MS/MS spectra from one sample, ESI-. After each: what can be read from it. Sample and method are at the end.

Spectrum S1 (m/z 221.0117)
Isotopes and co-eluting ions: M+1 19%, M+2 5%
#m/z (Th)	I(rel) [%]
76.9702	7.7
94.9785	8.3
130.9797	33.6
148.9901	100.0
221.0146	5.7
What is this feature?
Likely metal adduct ion. (p = 0.58). It comes off at 235 s.

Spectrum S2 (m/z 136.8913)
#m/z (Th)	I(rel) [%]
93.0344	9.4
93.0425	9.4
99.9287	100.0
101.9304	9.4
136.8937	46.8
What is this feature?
Likely inorganic or metal-containing ion. This scan alone may not settle the call. (p = 0.77). It comes off at 235 s.

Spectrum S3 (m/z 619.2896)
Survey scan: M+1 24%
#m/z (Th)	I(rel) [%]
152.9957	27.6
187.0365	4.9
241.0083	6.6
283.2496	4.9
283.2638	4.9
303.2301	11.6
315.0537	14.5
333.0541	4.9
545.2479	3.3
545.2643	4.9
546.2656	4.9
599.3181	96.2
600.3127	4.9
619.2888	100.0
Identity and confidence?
The ion is C27H49NaO12P-. This ion alone may not settle the call. It comes off at 235 s.

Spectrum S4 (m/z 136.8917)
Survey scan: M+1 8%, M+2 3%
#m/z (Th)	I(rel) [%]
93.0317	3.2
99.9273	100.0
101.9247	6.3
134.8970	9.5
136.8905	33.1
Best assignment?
Likely inorganic or metal-containing ion. (p = 0.65). It comes off at 236 s.

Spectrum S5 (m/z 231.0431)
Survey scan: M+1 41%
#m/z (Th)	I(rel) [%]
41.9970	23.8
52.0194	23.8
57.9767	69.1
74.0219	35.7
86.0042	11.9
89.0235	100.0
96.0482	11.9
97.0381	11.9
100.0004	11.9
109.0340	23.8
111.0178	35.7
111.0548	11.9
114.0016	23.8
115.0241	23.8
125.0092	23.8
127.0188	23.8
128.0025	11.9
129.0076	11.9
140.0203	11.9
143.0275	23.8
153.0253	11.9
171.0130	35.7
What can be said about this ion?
Small ions: 89.0235 C3H5O3-, 52.0194 C3H2N-. Possible markers: 89.0235 (lactate). It comes off at 236 s.

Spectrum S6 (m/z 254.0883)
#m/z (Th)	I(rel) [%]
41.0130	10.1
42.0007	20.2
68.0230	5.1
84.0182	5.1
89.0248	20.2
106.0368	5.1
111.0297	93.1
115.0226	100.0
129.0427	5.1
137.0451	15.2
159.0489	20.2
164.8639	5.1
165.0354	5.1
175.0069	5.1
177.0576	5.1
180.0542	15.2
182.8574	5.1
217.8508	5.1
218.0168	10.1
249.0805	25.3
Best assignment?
Ion formula probably C9H12N5O4-. This scan alone may not settle the call. Some main peaks are unassigned, so the spectrum may be mixed. It comes off at 237 s.

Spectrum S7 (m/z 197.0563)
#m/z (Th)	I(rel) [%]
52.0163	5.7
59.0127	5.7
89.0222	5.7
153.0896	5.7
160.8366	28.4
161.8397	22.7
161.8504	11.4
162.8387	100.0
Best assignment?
Ion formula probably C8H9N2O4-. This scan alone may not settle the call. Some main peaks are unassigned, so the spectrum may be mixed. It comes off at 237 s.

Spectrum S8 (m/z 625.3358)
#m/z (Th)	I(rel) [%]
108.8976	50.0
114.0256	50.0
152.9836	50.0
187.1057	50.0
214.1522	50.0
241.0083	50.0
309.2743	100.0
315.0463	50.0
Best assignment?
Tentatively the lipid LPI 20:1 (C29H55O12P, [M-H]-). It comes off at 237 s.

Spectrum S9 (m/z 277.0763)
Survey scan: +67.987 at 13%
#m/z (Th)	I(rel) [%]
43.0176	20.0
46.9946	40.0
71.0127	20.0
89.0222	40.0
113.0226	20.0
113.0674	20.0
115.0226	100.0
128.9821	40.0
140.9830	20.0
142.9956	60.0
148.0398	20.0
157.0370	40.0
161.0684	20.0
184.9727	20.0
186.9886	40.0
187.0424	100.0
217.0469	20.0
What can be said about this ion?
Neutral losses: C6H10O5 to 115.0226. Small ions: 71.0127 C3H3O2-, 43.0176 C2H3O-. It comes off at 238 s.

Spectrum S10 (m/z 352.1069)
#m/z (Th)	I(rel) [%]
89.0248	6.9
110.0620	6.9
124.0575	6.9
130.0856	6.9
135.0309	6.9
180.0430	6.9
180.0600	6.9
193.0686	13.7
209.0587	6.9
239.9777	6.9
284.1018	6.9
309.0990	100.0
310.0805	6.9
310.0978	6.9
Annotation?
Neutral losses: HNCO to 309.0990. Small ions: 110.0620 C6H8NO-, 89.0248 C3H5O3-. It comes off at 238 s.

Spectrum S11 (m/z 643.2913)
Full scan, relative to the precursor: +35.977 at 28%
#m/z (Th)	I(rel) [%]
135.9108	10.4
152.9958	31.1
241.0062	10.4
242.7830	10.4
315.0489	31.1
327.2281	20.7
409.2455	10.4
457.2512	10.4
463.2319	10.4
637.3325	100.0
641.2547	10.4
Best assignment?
Ion formula probably C29H49NaO12P-. This ion alone may not settle the call. It comes off at 238 s.

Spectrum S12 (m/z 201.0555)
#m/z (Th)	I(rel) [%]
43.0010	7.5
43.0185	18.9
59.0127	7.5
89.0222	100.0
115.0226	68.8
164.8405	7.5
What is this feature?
Small ions: 43.0185 C2H3O-. It comes off at 238 s.

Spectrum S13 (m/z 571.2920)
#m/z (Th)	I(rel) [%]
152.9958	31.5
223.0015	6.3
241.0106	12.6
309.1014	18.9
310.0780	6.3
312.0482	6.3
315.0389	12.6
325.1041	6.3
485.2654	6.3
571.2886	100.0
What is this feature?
Tentatively the lipid LPI 16:0 (C25H49O12P, [M-H]-). (p = 0.63). It comes off at 239 s.

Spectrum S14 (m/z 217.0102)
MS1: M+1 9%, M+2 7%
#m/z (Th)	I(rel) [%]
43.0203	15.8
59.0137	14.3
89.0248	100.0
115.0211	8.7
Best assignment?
Ion formula probably C4H10O8P-. May be an in-source fragment. (p = 0.63). It comes off at 239 s.

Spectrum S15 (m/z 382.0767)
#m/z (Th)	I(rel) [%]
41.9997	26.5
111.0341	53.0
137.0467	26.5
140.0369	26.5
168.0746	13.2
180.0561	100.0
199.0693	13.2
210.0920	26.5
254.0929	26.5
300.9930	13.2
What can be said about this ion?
Unassigned. It comes off at 239 s.

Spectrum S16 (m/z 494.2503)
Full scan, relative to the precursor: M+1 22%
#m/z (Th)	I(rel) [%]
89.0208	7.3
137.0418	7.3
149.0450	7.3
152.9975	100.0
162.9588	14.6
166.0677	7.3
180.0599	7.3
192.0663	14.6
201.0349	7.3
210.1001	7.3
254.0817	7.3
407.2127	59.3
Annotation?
Probably LPS 16:1, C22H42NO9P, as [M-H]-. This scan alone may not settle the call. (p = 0.84). It comes off at 240 s.

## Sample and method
Species: Homo sapiens
Mass spectrometer: ABI Sciex 6600 TripleTOF
Preparation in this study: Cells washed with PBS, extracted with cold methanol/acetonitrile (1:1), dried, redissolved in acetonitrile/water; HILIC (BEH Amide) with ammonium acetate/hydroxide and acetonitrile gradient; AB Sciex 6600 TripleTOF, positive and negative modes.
Material: Cultured cells
Genotype: circLARP2 knockout
Strain: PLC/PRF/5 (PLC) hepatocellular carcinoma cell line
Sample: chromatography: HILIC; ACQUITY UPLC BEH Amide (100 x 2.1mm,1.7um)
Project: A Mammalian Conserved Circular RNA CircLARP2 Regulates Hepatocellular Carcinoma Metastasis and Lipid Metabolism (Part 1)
